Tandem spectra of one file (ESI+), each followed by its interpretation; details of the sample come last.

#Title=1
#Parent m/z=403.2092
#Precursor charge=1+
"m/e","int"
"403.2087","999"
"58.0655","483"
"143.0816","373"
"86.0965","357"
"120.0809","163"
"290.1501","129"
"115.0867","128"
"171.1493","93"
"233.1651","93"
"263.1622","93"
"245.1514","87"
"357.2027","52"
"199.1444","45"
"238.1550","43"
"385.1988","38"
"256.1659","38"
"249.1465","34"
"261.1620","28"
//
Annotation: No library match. Ranked ion formulas (unconfirmed): C19H27N6O4+ (score 0.70, explains 97%). If right, neutral C19H26N6O4, [M+H]+. Under C19H27N6O4+: main product ions: 385.1988 C19H25N6O3+, 357.2027 C18H25N6O2+, 290.1501 C15H20N3O3+, 263.1622 C12H19N6O+, 256.1659 C12H22N3O3+, 249.1465 C11H17N6O+, 245.1514 C12H17N6+, 238.1550 C12H20N3O2+, 233.1651 C14H21N2O+, 199.1444 C10H19N2O2+, 171.1493 C9H19N2O+, 143.0816 C6H11N2O2+, 120.0809 C8H10N+, 115.0867 C5H11N2O+, 86.0965 C5H12N+, 58.0655 C3H8N+. Mass differences fit CH2O2 to 357.2027. RT = 247 s

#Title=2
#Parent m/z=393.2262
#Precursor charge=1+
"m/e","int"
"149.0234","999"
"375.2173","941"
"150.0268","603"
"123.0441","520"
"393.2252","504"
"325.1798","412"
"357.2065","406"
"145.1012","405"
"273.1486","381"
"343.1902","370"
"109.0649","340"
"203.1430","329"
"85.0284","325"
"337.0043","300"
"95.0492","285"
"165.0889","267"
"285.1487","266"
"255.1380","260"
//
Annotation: Likely formula C22H32O6 ([M+H]+, ion C22H33O6+). This scan alone may not settle the call. Estimated probability 0.71. RT = 247 s.
Annotated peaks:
  85.0284: C4H5O2+
  95.0492: C6H7O+
  109.0649: C7H9O+
  123.0441: C7H7O2+
  145.1012: C11H13+
  149.0234: C8H5O3+
  203.1430: C14H19O+
  273.1486: C17H21O3+
  325.1798: C21H25O3+ loss of CH8O3
  343.1902: C21H27O4+ loss of CH6O2
  357.2065: C22H29O4+ loss of 2 H2O
  375.2173: C22H31O5+ loss of H2O
  393.2252: C22H33O6+ (precursor)

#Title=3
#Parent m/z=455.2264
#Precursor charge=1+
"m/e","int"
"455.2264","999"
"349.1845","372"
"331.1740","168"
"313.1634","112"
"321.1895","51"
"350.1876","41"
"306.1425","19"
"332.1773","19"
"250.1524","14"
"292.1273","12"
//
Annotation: Tentatively CC(C)CC1NC(=O)C(C)N(C)C(=O)CNC(=O)C(C(O)c2ccccc2)N(C)C1=O or a related isomer (C22H32N4O5, [M+Na]+). Estimated probability 0.52. RT = 248 s.
Ranked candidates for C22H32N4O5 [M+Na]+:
  CC(C)CC1NC(=O)C(C)N(C)C(=O)CNC(=O)C(C(O)c2ccccc2)N(C)C1=O 0.52
  not listed 0.48
Annotated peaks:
  306.1425: C13H21N3NaO4+
  313.1634: C15H22N4NaO2+
  321.1895: C14H26N4NaO3+
  331.1740: C15H24N4NaO3+
  349.1845: C15H26N4NaO4+
  455.2264: C22H32N4NaO5+ (precursor)

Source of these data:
Source: Alternaria
Instrument: Q Exactive
Study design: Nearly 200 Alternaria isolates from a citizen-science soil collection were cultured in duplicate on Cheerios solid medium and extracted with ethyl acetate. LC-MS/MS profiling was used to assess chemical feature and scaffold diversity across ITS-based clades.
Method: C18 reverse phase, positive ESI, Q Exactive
Material: fungal culture extract
Time: 3 weeks
Extract: ethyl acetate
Study: Chemical and Genetic Fungal Diversity
MassIVE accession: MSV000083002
